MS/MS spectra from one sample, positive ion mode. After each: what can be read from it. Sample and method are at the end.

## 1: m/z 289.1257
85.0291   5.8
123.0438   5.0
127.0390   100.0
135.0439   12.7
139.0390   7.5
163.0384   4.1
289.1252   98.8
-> Tentative formulas, best first: C11H22NaO7+ (71% of fragment height). Top candidate: [M+Na]+ of C11H22O7. If C11H22NaO7+: fragments: 139.0390 C7H7O3+, 135.0439 C8H7O2+, 127.0390 C6H7O3+, 123.0438 C7H7O2+, 85.0291 C4H5O2+. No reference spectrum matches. Energy setting: 27.5.

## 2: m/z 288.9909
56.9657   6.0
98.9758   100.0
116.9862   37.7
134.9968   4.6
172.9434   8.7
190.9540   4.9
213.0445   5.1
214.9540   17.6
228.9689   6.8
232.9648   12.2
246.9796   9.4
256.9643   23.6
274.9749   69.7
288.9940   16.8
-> Likely inorganic or metal-containing ion. Estimated probability 0.80. Energy setting: 27.5.

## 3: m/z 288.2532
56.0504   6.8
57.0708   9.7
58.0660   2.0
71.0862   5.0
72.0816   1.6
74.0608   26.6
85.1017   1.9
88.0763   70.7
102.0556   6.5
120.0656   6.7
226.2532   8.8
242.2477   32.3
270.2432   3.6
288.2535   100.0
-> Ion C16H34NO3+, likely [M+H]+ of C16H33NO3; structure open. Class: Carboxylic acids and derivatives. Estimated probability 0.95. Energy setting: 27.5.
Annotated peaks: 288.2535 C16H34NO3+ precursor | 270.2432 C16H32NO2+ (H2O lost) | 242.2477 C15H32NO+ (CH2O2 lost) | 226.2532 C15H32N+ (CH2O3 lost) | 120.0656 C4H10NO3+ (C12H24 lost) | 102.0556 C4H8NO2+ (C12H26O lost) | 88.0763 C4H10NO+ | 74.0608 C3H8NO+ | 71.0862 C5H11+ | 57.0708 C4H9+ | 56.0504 C3H6N+
Possible structures for C16H33NO3 [M+H]+ (probability): 2-[dodecyl(2-hydroxyethyl)amino]acetic acid, CCCCCCCCCCCCN(CCO)CC(=O)O: 0.25 | not listed: 0.75

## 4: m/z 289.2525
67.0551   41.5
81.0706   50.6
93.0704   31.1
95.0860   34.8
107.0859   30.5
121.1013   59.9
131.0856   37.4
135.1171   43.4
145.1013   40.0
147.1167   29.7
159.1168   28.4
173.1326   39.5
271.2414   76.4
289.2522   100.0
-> Ion C20H33O+, likely [M+H-H2O]+ of C20H34O2; structure open. Class: Fatty Acyls. Estimated probability 0.84. Energy setting: 27.5.
Annotated peaks: 289.2522 C20H33O+ precursor | 271.2414 C20H31+ (H2O lost) | 173.1326 C13H17+ (C7H16O lost) | 159.1168 C12H15+ (C8H18O lost) | 147.1167 C11H15+ (C9H18O lost) | 145.1013 C11H13+ (C9H20O lost) | 135.1171 C10H15+ (C10H18O lost) | 131.0856 C10H11+ (C10H22O lost) | 121.1013 C9H13+ (C11H20O lost) | 107.0859 C8H11+ (C12H22O lost) | 95.0860 C7H11+ (C13H22O lost) | 93.0704 C7H9+ (C13H24O lost) | 81.0706 C6H9+ | 67.0551 C5H7+

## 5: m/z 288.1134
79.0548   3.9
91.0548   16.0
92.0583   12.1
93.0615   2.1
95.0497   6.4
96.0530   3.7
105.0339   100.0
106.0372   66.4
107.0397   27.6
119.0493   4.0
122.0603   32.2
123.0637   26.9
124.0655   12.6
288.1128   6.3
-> Ion C18H14N3O+, likely [M+H]+ of C18H13N3O; structure open. Estimated probability 0.72. Energy setting: 27.5.
Annotated peaks: 288.1128 C18H14N3O+ precursor | 122.0603 C7H8NO+ (C11H6N2 lost) | 119.0493 C8H7O+ (C10H7N3 lost) | 105.0339 C7H5O+ (C11H9N3 lost) | 95.0497 C6H7O+ (C12H7N3 lost) | 91.0548 C7H7+ (C11H7N3O lost)
Possible structures for C18H13N3O [M+H]+ (probability): N-(1H-perimidin-2-yl)benzamide, O=C(NC1=Nc2cccc3cccc(c23)N1)c1ccccc1: 0.12 | not listed: 0.88

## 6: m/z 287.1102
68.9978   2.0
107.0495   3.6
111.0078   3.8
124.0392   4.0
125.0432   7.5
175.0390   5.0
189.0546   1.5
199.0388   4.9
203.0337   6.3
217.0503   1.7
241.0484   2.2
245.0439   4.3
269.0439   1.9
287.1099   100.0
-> Low-mass fragments fit 124.0392 C6H6NO2+, 107.0495 C7H7O+. No confident formula. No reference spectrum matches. Energy setting: 27.5.

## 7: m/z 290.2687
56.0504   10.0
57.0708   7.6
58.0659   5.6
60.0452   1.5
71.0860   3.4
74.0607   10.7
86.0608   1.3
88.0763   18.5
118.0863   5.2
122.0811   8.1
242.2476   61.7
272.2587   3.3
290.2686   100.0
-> Ion C16H36NO3+, likely [M+H]+ of C16H35NO3; structure open. Class: Organonitrogen compounds. Estimated probability 0.90. Energy setting: 27.5.
Annotated peaks: 290.2686 C16H36NO3+ precursor | 272.2587 C16H34NO2+ (H2O lost) | 242.2476 C15H32NO+ (CH4O2 lost) | 122.0811 C4H12NO3+ (C12H24 lost) | 118.0863 C5H12NO2+ (C11H24O lost) | 88.0763 C4H10NO+ | 74.0607 C3H8NO+ | 71.0860 C5H11+ | 58.0659 C3H8N+ | 57.0708 C4H9+ | 56.0504 C3H6N+
Possible structures for C16H35NO3 [M+H]+ (probability): N,N-bis(2-hydroxyethyl)dodecan-1-amine oxide, CCCCCCCCCCCC[N+]([O-])(CCO)CCO: 0.49 | not listed: 0.51

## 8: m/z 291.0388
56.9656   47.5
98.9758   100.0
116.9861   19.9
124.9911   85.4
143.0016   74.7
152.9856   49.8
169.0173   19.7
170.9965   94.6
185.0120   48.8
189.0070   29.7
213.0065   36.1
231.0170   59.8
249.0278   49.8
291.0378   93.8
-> Likely calcium adduct ion: CaC9H15O8+. Estimated probability 0.93. Energy setting: 27.5.

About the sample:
Species named by the depositors: Taxus wallichiana var. chinensis
Acquired on: Q Exactive
Study: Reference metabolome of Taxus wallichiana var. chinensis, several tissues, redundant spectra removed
